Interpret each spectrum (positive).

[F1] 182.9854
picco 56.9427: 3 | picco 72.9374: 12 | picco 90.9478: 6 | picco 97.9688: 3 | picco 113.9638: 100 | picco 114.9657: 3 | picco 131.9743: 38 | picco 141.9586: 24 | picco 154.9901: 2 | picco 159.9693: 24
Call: Likely inorganic or metal-containing ion. It comes off at 0.2 min.

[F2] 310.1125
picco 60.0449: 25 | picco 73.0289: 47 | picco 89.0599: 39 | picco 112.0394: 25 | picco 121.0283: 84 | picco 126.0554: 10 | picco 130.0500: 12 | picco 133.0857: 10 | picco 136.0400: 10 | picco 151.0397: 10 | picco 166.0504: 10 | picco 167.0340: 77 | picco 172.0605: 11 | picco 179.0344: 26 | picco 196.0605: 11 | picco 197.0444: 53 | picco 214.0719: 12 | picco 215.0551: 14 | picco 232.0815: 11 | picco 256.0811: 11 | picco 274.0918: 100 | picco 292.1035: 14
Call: Precursor loses H2O to 292.1035, 2 H2O to 274.0918, 3 H2O to 256.0811, C6H12O6 to 130.0500. [M+H]+ of C11H19NO9; best candidate, uncertain: N-acetylneuraminate, CC(=O)NC1C(O)CC(O)(C(=O)O)OC1C(O)C(O)CO. Class: Organooxygen compounds. It comes off at 0.3 min.
Ranked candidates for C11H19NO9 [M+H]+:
N-acetylneuraminate, CC(=O)NC1C(O)CC(O)(C(=O)O)OC1C(O)C(O)CO 0.54
Aceneuramic acid, CC(=O)NC(C(O)CC(=O)C(=O)O)C(O)C(O)C(O)CO 0.06
CC(=O)NC1C(O)CC(O)(C(=O)O)OC(CO)C(O)C1O 0.05
not listed 0.35

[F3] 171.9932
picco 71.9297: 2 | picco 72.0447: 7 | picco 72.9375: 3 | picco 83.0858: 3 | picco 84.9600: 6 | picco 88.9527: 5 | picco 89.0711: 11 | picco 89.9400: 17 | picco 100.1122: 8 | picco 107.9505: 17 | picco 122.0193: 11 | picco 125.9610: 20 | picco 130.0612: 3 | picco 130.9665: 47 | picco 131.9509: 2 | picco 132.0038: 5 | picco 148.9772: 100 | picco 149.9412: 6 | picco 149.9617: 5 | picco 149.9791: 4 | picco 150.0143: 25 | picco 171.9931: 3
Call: Likely inorganic or metal-containing ion. It comes off at 0.1 min.

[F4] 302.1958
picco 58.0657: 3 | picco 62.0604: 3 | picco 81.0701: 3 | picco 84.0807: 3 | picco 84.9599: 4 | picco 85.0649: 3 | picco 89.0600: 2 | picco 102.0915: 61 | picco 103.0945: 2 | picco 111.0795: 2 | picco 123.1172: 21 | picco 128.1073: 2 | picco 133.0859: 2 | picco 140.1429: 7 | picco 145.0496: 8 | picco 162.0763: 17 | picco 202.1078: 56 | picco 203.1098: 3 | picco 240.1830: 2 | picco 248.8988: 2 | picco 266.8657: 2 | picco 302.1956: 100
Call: Precursor loses C6H10O5 to 140.1429. [M+H]+ of C15H27NO5; best candidate, uncertain: CC1(C)CC(O)CC(C)(C)N1CCOC(=O)CCC(=O)O. It comes off at 0.3 min.
Ranked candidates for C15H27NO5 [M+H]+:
CC1(C)CC(O)CC(C)(C)N1CCOC(=O)CCC(=O)O 0.58
CC1(C)CC(OC(=O)CCC(=O)O)CC(C)(C)N1CCO 0.05
not listed 0.37

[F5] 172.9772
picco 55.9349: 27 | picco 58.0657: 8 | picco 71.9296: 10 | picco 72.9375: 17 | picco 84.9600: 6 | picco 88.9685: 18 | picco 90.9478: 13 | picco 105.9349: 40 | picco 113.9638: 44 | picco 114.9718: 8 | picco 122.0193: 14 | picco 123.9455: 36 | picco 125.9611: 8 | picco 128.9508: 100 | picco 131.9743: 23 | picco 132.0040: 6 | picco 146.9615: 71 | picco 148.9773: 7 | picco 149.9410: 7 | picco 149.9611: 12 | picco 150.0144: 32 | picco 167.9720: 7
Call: Likely inorganic or metal-containing ion. It comes off at 0.3 min.

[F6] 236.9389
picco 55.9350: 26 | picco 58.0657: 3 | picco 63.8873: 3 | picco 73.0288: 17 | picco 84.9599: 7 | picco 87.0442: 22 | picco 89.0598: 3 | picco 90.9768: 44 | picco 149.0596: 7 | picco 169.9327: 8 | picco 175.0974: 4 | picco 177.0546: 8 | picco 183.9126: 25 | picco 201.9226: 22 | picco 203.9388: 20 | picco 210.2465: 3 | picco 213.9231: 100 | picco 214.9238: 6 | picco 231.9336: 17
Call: Likely inorganic or metal-containing ion. It comes off at 0.1 min.

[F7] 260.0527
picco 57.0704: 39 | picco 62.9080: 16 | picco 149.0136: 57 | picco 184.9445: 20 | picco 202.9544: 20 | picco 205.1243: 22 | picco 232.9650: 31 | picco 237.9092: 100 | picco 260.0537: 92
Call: Ion formula probably C6H15NO8P+. A better scan would help confirm this. Some main peaks are unassigned, so the spectrum may be mixed. It comes off at 0.3 min.

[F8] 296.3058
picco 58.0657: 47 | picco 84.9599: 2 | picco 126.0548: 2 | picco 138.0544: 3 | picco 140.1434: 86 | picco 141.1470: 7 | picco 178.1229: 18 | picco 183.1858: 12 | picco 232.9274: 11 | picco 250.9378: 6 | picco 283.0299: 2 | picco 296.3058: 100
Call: Ion formula probably C18H38N3+. It comes off at 0.3 min.

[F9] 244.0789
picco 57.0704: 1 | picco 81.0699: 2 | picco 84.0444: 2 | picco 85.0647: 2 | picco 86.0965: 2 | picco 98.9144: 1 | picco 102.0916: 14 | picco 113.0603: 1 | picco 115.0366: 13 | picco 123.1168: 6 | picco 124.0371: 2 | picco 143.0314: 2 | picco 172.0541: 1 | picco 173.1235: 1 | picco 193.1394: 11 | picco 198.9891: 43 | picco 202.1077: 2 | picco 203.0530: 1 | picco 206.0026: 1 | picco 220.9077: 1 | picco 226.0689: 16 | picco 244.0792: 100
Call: Precursor loses H2O to 226.0689, C5H7NO3 to 115.0366. The ion is C8H15NNaO6+. A better scan would help confirm this. It comes off at 0.3 min.

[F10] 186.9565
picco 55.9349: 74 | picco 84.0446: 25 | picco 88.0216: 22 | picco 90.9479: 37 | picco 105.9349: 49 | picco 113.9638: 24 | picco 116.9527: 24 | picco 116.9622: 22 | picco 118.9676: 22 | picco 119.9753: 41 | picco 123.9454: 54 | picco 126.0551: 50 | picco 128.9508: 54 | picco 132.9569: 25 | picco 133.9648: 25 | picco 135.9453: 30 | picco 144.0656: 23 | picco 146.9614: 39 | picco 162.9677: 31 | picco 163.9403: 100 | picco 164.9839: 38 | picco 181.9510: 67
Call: Likely inorganic or metal-containing ion. It comes off at 0.3 min.

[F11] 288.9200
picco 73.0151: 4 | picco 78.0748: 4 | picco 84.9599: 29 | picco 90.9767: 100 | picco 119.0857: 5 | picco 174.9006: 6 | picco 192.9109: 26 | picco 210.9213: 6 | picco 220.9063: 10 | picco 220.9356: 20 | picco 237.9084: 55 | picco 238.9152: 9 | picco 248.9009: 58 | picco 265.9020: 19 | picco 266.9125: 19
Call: Likely inorganic or metal-containing ion. It comes off at 0.1 min.

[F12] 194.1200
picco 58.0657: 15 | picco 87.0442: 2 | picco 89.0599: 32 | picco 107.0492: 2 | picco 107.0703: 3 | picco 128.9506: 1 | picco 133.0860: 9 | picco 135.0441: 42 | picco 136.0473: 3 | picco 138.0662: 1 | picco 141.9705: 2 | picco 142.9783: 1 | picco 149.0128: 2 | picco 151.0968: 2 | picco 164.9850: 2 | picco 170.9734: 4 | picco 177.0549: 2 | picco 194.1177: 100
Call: Ion C11H16NO2+, likely [M+H]+ of C11H15NO2; structure open. It comes off at 0.2 min.
Ranked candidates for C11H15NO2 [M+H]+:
Butyl 4-aminobenzoate, CCCCOC(=O)c1ccc(N)cc1 0.20
pentyl pyridine-4-carboxylate, CCCCCOC(=O)c1ccncc1 0.04
not listed 0.76

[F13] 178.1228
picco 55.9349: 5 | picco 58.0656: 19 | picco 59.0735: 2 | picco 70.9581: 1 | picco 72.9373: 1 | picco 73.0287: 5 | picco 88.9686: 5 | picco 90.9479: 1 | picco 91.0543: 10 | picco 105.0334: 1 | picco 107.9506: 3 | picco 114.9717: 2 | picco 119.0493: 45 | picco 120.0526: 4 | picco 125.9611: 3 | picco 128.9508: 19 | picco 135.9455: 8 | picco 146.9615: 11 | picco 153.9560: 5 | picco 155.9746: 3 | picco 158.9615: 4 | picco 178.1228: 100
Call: Precursor loses C3H9N to 119.0493. Ion C11H16NO+, likely [M]+ of C11H16NO; structure open. It comes off at 0.1 min.
Ranked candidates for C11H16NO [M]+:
trimethyl(phenacyl)azanium, C[N+](C)(C)CC(=O)c1ccccc1 0.51
not listed 0.49

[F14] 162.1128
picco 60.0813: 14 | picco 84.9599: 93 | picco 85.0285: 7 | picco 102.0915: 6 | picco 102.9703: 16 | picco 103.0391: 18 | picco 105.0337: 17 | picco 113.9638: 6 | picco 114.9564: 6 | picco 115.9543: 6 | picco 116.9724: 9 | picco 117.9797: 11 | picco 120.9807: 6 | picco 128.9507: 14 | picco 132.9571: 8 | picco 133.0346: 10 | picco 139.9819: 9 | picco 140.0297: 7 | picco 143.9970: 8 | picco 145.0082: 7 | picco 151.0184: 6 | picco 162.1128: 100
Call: Precursor loses C3H9N to 103.0391. The ion is C7H16NO3+. Some main peaks are unassigned, so the spectrum may be mixed. It comes off at 0.3 min.

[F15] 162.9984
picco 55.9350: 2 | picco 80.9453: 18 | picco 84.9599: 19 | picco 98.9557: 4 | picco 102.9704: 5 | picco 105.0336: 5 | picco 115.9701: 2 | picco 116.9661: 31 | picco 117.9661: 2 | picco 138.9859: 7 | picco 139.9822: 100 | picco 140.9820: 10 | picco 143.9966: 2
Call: Likely inorganic or metal-containing ion. It comes off at 0.1 min.

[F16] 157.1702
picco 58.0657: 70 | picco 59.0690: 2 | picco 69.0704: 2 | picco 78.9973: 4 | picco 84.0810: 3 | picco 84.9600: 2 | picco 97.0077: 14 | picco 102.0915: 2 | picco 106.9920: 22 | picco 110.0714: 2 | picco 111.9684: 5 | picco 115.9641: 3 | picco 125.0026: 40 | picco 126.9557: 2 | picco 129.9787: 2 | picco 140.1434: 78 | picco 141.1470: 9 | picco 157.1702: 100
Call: Precursor loses NH3 to 140.1434. [M+H]+ of C9H20N2; a weak lead is 4-Amino-2,2,6,6-tetramethylpyridine, CC1(C)CC(N)CC(C)(C)N1 or something close to it. It comes off at 0.3 min.
Ranked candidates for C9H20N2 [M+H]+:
4-Amino-2,2,6,6-tetramethylpyridine, CC1(C)CC(N)CC(C)(C)N1 0.49
not listed 0.51

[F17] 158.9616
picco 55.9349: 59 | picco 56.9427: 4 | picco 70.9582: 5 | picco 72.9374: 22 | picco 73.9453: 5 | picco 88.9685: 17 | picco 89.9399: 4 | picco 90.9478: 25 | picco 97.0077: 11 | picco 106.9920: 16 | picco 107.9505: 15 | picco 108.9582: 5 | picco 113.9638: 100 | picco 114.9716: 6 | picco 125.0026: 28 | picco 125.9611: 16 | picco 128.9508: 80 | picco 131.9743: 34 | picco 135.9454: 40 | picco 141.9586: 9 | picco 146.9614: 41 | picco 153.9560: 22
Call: Likely inorganic or metal-containing ion. It comes off at 0.1 min.

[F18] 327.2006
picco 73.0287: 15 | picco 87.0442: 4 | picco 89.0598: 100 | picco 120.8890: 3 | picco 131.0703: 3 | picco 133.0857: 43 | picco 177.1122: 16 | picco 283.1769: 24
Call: [M+H]+ of C14H30O8; best candidate, uncertain: heptaethylene glycol, OCCOCCOCCOCCOCCOCCOCCO. Class: Organooxygen compounds. It comes off at 0.2 min.
Ranked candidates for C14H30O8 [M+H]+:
heptaethylene glycol, OCCOCCOCCOCCOCCOCCOCCO 0.59
not listed 0.41

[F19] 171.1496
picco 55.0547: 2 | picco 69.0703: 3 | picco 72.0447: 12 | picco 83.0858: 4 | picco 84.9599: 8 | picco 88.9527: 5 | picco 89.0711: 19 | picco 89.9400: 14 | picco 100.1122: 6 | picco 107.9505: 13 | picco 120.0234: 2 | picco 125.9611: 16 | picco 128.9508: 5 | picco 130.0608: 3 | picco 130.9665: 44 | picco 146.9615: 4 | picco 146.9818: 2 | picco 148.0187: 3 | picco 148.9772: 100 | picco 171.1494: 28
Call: Ion formula probably C9H19N2O+. Some main peaks are unassigned, so the spectrum may be mixed. It comes off at 0.1 min.

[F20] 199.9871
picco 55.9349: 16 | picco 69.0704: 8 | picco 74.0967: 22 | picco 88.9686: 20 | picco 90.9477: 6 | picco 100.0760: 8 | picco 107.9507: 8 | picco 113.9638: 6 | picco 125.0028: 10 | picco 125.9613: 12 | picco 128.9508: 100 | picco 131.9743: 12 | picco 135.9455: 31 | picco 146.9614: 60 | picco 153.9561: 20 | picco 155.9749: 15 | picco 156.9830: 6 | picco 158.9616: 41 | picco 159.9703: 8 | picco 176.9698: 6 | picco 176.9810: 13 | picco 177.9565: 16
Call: Likely inorganic or metal-containing ion. It comes off at 0.3 min.

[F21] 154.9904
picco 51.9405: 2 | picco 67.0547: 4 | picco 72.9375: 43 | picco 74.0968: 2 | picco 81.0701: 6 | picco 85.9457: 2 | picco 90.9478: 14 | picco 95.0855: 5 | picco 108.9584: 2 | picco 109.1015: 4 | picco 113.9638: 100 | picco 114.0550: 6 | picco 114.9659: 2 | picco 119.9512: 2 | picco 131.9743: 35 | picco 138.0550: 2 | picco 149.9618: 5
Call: Likely inorganic or metal-containing ion. It comes off at 0.1 min.

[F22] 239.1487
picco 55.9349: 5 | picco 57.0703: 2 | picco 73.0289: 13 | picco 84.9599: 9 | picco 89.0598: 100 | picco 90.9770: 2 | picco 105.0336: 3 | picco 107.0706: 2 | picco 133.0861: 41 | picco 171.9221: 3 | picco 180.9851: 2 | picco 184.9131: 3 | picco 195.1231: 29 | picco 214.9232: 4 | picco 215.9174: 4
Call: [M+H]+ of C10H22O6, probably pentaethylene glycol, OCCOCCOCCOCCOCCO. It comes off at 0.1 min.
Ranked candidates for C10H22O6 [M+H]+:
pentaethylene glycol, OCCOCCOCCOCCOCCO 0.76
not listed 0.24

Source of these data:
Acquired on: Q Exactive
Run type: blank
Method: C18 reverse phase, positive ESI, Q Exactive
Keywords: SEED, untargeted metabolomics, fecal
